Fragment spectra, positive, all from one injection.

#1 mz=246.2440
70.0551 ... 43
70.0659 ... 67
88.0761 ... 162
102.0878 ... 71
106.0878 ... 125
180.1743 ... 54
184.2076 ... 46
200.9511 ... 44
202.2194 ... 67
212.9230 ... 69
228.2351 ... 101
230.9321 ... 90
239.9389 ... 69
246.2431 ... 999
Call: C14H32NO2+; most likely C14H31NO2 as [M+H]+. No structure assigned. Eluted at 4.5 min.

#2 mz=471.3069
81.0709 ... 53 C6H9+
84.0821 ... 51
102.0914 ... 999 C5H12NO+
103.0955 ... 112
123.1172 ... 261 C9H15+
128.1084 ... 70 C7H14NO+
184.1715 ... 72
424.3074 ... 66
471.3087 ... 548 C24H43N2O7+ precursor
Call: C24H43N2O7+; most likely C24H42N2O7 as [M+H]+. No structure assigned. Eluted at 4.7 min.

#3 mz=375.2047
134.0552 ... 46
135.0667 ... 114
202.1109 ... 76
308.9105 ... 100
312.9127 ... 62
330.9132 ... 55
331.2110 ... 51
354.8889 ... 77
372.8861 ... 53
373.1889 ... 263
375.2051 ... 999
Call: Ion formula C22H28N2NaO2+; adduct and structure open. Another ion of the same compound would help confirm this. Eluted at 4.7 min.

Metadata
Source: Mus musculus
Acquired on: impact
Preparation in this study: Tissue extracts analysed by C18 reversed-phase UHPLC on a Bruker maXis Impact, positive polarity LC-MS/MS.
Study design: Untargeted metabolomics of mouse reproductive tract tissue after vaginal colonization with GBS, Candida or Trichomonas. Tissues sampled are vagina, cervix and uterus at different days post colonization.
Run details: material: cervix; method: C18 RP-UHPLC positive maXis Impact
